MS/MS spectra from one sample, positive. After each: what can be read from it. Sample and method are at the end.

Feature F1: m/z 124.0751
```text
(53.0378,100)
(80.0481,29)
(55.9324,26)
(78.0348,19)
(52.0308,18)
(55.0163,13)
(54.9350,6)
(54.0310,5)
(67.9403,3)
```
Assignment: Fragments: 80.0481 C5H6N+, 78.0348 C5H4N+, 53.0378 C4H5+. Ion C7H10NO+, likely [M+H]+ of C7H9NO; structure open. (p = 0.88). Eluted at 42 s.
Structure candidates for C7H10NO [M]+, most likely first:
  17% 2-pyridin-1-ium-1-ylethanol, OCC[n+]1ccccc1
  83% something else

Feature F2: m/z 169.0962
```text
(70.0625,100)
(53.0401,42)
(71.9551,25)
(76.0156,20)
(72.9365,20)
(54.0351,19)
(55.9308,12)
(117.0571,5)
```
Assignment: Best ion formula, uncertain: C8H13N2O2+. Much of the strong signal is not assigned to this ion. Eluted at 43 s.

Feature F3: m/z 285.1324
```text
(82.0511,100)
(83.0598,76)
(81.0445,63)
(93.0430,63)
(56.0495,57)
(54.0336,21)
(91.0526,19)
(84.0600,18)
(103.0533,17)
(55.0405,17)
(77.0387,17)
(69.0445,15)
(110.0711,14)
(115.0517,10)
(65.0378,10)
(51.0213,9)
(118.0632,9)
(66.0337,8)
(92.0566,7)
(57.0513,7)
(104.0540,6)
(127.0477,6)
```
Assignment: Formula candidates: C15H17N4O2+, score 0.19. Small ions: 77.0387 C6H5+, 56.0495 C3H6N+, 54.0336 C3H4N+. Eluted at 44 s.

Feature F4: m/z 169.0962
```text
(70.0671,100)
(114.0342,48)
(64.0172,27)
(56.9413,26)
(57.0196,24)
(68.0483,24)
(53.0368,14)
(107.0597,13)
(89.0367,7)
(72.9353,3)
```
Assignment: Fragments: 107.0597 C6H7N2+, 89.0367 C7H5+, 68.0483 C4H6N+, 64.0172 C4H2N+, 53.0368 C4H5+. Ion C8H13N2O2+, likely [M+H]+ of C8H12N2O2; structure open. Much of the strong signal is not assigned to this ion. Eluted at 44 s.

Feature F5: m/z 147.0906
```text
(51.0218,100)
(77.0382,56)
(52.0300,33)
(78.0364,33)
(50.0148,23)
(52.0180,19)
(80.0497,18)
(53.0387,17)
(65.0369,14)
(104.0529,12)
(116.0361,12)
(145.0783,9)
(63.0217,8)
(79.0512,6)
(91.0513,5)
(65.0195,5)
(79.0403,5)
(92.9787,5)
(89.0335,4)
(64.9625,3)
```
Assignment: Peaks explained: 80.0497 C5H6N+, 77.0382 C6H5+, 52.0180 C3H2N+, 51.0218 C4H3+. [M+H]+ of C9H10N2; best candidate, uncertain: Dimethylbenzimidazole, Cc1cc2nc[nH]c2cc1C. (p = 0.52). Eluted at 44 s.
Structure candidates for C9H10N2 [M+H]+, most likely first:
  52% Dimethylbenzimidazole, Cc1cc2nc[nH]c2cc1C
  6% 1,3-Dimethylpyrrolo[1,2-a]pyrazine, Cc1cn2cccc2c(C)n1
  5% 3,4-Dimethylpyrrolo[1,2-a]pyrazine, Cc1ncc2cccn2c1C
  37% something else

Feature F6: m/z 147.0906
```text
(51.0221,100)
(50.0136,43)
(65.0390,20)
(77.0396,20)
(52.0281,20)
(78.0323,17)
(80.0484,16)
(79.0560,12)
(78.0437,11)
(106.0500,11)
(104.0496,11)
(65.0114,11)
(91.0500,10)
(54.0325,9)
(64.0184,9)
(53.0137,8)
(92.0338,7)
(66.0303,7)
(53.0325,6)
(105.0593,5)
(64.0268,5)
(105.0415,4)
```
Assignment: Fragment formulas: 65.0390 C5H5+, 51.0221 C4H3+. [M+H]+ of C9H10N2; best candidate, uncertain: Dimethylbenzimidazole, Cc1cc2nc[nH]c2cc1C. (p = 0.68). Eluted at 45 s.
Structure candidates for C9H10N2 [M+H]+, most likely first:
  68% Dimethylbenzimidazole, Cc1cc2nc[nH]c2cc1C
  32% something else

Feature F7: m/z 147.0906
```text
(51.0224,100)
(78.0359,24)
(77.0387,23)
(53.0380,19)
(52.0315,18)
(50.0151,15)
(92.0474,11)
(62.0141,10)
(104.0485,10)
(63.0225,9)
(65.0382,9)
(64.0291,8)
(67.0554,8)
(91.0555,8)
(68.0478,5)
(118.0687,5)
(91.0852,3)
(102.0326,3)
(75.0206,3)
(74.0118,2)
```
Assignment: Fragment formulas: 104.0485 C7H6N+, 77.0387 C6H5+, 53.0380 C4H5+, 51.0224 C4H3+. [M+H]+ of C9H10N2; best candidate, uncertain: Dimethylbenzimidazole, Cc1cc2nc[nH]c2cc1C. (p = 0.51). Eluted at 46 s.
Structure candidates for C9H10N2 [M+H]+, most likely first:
  51% Dimethylbenzimidazole, Cc1cc2nc[nH]c2cc1C
  6% 1,3-Dimethylpyrrolo[1,2-a]pyrazine, Cc1cn2cccc2c(C)n1
  5% 3,4-Dimethylpyrrolo[1,2-a]pyrazine, Cc1ncc2cccn2c1C
  38% something else

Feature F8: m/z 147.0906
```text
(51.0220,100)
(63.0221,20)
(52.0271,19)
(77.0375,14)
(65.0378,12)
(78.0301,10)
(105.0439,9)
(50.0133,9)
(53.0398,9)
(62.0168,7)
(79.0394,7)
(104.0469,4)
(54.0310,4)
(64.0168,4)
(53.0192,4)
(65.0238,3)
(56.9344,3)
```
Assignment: Fragment formulas: 77.0375 C6H5+, 65.0378 C5H5+, 63.0221 C5H3+, 51.0220 C4H3+. [M+H]+ of C9H10N2; best candidate, uncertain: Dimethylbenzimidazole, Cc1cc2nc[nH]c2cc1C. (p = 0.52). Eluted at 47 s.
Structure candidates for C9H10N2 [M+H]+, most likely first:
  52% Dimethylbenzimidazole, Cc1cc2nc[nH]c2cc1C
  6% 1,3-Dimethylpyrrolo[1,2-a]pyrazine, Cc1cn2cccc2c(C)n1
  5% 3,4-Dimethylpyrrolo[1,2-a]pyrazine, Cc1ncc2cccn2c1C
  37% something else

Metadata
Species: Antarctic bacteria
Acquired on: Agilent QTOF
Run details: medium: YES; treatment: lipopolysaccharide (LPS)
Project: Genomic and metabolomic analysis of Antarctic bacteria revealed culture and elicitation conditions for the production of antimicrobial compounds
